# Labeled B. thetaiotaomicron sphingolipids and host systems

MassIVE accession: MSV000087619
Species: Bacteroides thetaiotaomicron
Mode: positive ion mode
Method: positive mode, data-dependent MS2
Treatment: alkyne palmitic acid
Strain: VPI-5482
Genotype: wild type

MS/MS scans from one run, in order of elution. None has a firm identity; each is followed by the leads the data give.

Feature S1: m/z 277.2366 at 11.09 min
57.070,0.29 C4H9+
60.076,0.04
71.085,0.37 C5H11+
83.085,0.06 C6H11+
85.101,0.28 C6H13+
89.060,1.00
95.085,0.06 C7H11+
133.086,0.09
155.113,0.05
174.831,0.05
Tentatively 2-[2-(2-nonoxyethoxy)ethoxy]ethanol, CCCCCCCCCOCCOCCOCCO (C15H32O4, [M+H]+).
Structure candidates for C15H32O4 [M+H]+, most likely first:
  2-[2-(2-nonoxyethoxy)ethoxy]ethanol, CCCCCCCCCOCCOCCOCCO (61%)
  something else (39%)

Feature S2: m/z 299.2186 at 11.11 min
57.034,0.06 C3H5O+
57.070,0.20 C4H9+
60.044,0.07
67.054,0.05 C5H7+
69.070,0.08 C5H9+
71.085,0.17 C5H11+
81.070,0.10 C6H9+
82.105,0.02
82.945,0.02
83.085,0.05 C6H11+
85.101,0.15 C6H13+
89.060,0.02
90.977,0.03
95.085,0.16 C7H11+
97.101,0.05 C7H13+
109.101,0.09 C8H13+
123.117,0.04 C9H15+
135.118,0.03 C10H15+
137.132,0.02 C10H17+
144.084,0.02
226.110,0.02
244.858,0.02
267.194,0.03
269.302,0.03
281.302,0.02
282.278,0.09
284.141,0.02
299.218,1.00 precursor
Tentatively 2-[2-(2-nonoxyethoxy)ethoxy]ethanol, CCCCCCCCCOCCOCCOCCO (C15H32O4, [M+Na]+). Class: Organooxygen compounds. Another ion of the same compound would help confirm this.

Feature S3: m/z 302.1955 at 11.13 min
55.054,0.06 C4H7+
57.070,0.79 C4H9+
60.045,0.85
67.054,0.14 C5H7+
69.070,0.08 C5H9+
71.086,0.07 C5H11+
81.070,0.16 C6H9+
83.085,0.13 C6H11+
95.085,0.22 C7H11+
97.101,0.09 C7H13+
109.101,0.07 C8H13+
111.080,0.10 C7H11O+
113.059,0.06 C6H9O2+
135.127,0.05
148.166,0.05
167.106,0.11 C10H15O2+
169.086,0.18 C9H13O3+
179.143,0.07 C12H19O+
197.153,0.09 C12H21O2+
207.137,0.11 C13H19O2+ (C2H9NO3 lost)
211.133,0.16 C12H19O3+ (C3H9NO2 lost)
225.148,0.08 C13H21O3+ (C2H7NO2 lost)
254.283,0.16
266.283,0.24
267.158,0.12 C15H23O4+ (H2O + NH3 lost)
275.175,0.09
284.294,1.00
284.321,0.53
Tentative composition C15H28NO5+. Another ion of the same compound would help confirm this.

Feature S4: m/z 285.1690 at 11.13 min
57.070,1.00 C4H9+
67.054,0.20 C5H7+
70.957,0.04
78.947,0.04
81.070,0.06 C6H9+
82.945,0.04
85.065,0.10 C5H9O+
95.085,0.07 C7H11+
101.103,0.04
111.080,0.08 C7H11O+
113.060,0.05 C6H9O2+
113.964,0.06
141.091,0.06 C8H13O2+
151.075,0.09 C9H11O2+
167.106,0.17 C10H15O2+
169.086,0.18 C9H13O3+
179.143,0.17 C12H19O+
179.894,0.05
197.154,0.06 C12H21O2+ (C3H4O3 lost)
207.138,0.09 C13H19O2+ (C2H6O3 lost)
211.132,0.15 C12H19O3+ (C3H6O2 lost)
Ion C15H25O5+, likely [M+H]+ of C15H24O5; structure open.

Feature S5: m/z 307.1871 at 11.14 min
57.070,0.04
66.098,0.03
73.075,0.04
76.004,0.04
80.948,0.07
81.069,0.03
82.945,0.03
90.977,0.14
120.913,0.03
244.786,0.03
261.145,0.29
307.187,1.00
Neutral losses: C2H6O to 261.145. Low-mass fragments fit 57.070 C4H9+.

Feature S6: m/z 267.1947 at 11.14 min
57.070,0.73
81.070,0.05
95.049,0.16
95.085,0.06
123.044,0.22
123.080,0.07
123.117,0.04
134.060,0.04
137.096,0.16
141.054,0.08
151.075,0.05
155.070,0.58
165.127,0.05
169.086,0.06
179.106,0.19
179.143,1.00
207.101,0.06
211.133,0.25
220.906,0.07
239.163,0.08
Neutral losses: C4H8 to 211.133. Low-mass fragments fit 169.086 C9H13O3+, 165.127 C11H17O+, 155.070 C8H11O3+, 141.054 C7H9O3+, 137.096 C9H13O+, 123.080 C8H11O+, 123.044 C7H7O2+, 95.085 C7H11+, 95.049 C6H7O+, 57.070 C4H9+. Tentative formulas, best first: C16H27O3+, score 0.43.

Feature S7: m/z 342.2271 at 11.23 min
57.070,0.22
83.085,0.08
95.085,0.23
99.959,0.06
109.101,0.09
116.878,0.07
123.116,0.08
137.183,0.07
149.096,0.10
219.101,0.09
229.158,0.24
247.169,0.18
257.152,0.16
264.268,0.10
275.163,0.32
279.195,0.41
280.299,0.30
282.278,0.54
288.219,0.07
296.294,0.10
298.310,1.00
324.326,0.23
Ion formula C18H32NO5+; adduct and structure open. Another ion of the same compound would help confirm this. Much of the strong signal is not assigned to this ion.

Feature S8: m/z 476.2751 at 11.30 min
80.948,0.05
82.945,0.04
83.085,0.05 C6H11+
95.085,0.04 C7H11+
120.966,0.64
135.113,0.04
164.008,0.37 C2H8NNaO4P+
195.002,0.05 C3H9NaO6P+
223.843,0.05
313.273,1.00 C19H37O3+
433.231,0.12 C19H39NaO7P+ (C2H5N lost)
Ion C21H44NNaO7P+, likely [M+Na]+ of C21H44NO7P; structure open.

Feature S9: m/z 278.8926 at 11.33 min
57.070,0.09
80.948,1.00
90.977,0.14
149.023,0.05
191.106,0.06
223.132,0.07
Likely inorganic or metal-containing ion.

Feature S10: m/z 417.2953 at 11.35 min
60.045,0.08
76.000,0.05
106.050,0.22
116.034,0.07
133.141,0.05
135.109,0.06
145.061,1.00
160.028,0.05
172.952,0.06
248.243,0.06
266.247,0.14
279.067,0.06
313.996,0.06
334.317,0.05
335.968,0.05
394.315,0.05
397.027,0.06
Low-mass fragments fit 145.061 C5H9N2O3+, 116.034 C4H6NO3+, 106.050 C3H8NO3+, 60.045 C2H6NO+. Tentative formulas, best first: C21H41N2O6+, score 0.36.

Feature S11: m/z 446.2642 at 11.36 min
120.966,0.12
145.998,0.09 C2H6NNaO3P+
176.992,0.73 C3H7NaO5P+
195.003,0.10 C3H9NaO6P+
323.254,0.08
385.210,0.06 C18H35NaO5P+ (C2H7NO lost)
403.221,1.00 C18H37NaO6P+ (C2H5N lost)
A weak lead: LPE O-15:1, C20H42NO6P, [M+Na]+.

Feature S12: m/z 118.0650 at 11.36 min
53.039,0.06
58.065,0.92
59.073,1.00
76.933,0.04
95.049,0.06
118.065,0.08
Ion formula C8H8N+; adduct and structure open.

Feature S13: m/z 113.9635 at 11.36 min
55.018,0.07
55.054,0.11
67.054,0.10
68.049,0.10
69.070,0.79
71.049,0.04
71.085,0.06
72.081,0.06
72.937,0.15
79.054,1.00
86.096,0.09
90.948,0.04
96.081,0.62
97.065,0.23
Not annotated.

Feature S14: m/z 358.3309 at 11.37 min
58.065,1.00 C3H8N+
60.044,0.05 C2H6NO+
75.999,0.05
83.049,0.05 C5H7O+
83.085,0.05 C6H11+
90.977,0.07
155.101,0.05
211.109,0.04
268.299,0.61 C18H38N+ (C3H6O3 lost)
270.278,0.11 C17H36NO+ (C4H8O2 lost)
303.932,0.04
358.330,0.12 precursor
Tentative composition C21H44NO3+.

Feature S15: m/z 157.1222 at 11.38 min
51.000,0.07
55.054,0.13 C4H7+
57.034,0.06 C3H5O+
57.070,0.54 C4H9+
59.049,0.29 C3H7O+ (C6H10O lost)
69.070,0.45 C5H9+ (C4H8O2 lost)
71.049,0.08 C4H7O+ (C5H10O lost)
74.931,0.09
74.937,0.33
76.003,0.06
83.049,0.10 C5H7O+ (C4H10O lost)
83.086,0.12 C6H11+ (C3H6O2 lost)
92.948,0.20
97.065,0.17 C6H9O+ (C3H8O lost)
97.101,0.63 C7H13+ (C2H4O2 lost)
101.060,0.14 C5H9O2+ (C4H8 lost)
101.096,0.08 C6H13O+ (C3H4O lost)
111.117,0.51 C8H15+ (CH2O2 lost)
115.075,0.21 C6H11O2+ (C3H6 lost)
115.964,1.00
121.101,0.08 C9H13+ (2 H2O lost)
126.955,0.09
133.975,0.33
135.118,0.07
139.068,0.06
139.112,0.14 C9H15O+ (H2O lost)
140.143,0.08
157.122,0.41 precursor
Ion C9H17O2+, likely [M+H]+ of C9H16O2; structure open.

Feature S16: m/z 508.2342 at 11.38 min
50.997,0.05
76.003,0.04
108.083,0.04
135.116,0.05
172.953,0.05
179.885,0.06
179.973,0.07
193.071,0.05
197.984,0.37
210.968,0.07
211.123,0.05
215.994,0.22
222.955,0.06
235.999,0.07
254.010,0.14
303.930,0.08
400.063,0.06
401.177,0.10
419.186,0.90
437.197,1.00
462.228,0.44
Neutral losses: CH2O2 to 462.228. Low-mass fragments fit 135.116 C10H15+.

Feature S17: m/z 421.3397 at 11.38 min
126.052,0.76 C4H9NNaO2+
173.051,0.04
296.294,0.21 C19H38NO+
303.932,0.06
318.276,0.62 C19H37NNaO+
363.334,1.00 C21H44N2NaO+ (C2H2O2 lost)
376.258,0.07
421.339,0.22 precursor
Likely pendecamaine, CCCCCCCCCCCCCCCC(=O)NCCC[N+](C)(C)CC(=O)[O-] or a close isomer (C23H46N2O3, [M+Na]+).
Structure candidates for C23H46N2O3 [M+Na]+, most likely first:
  pendecamaine, CCCCCCCCCCCCCCCC(=O)NCCC[N+](C)(C)CC(=O)[O-] (77%)
  something else (23%)

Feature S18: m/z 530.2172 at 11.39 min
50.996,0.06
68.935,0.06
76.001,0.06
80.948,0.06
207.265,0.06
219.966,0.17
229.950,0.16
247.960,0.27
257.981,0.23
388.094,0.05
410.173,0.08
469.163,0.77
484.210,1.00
Tentative formulas, best first: C23H36N3O9S+, score 0.15.

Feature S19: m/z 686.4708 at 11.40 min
57.070,0.10 C4H9+
69.070,0.07 C5H9+
71.086,0.10 C5H11+
81.070,0.10 C6H9+
83.086,0.05 C6H11+
85.101,0.06 C6H13+
95.085,0.09 C7H11+
97.101,0.08 C7H13+
109.101,0.06 C8H13+
111.117,0.07 C8H15+
120.966,1.00
123.117,0.05 C9H15+
135.117,0.04 C10H15+
137.133,0.04 C10H17+
145.998,0.07 C2H6NNaO3P+
164.008,0.96 C2H8NNaO4P+
179.890,0.04
225.220,0.08 C15H29O+
401.204,0.12
419.219,0.05 C20H36O7P+
523.472,0.49 C33H63O4+
545.454,0.27 C33H62NaO4+
Ion formula C35H70NNaO8P+; adduct and structure open.
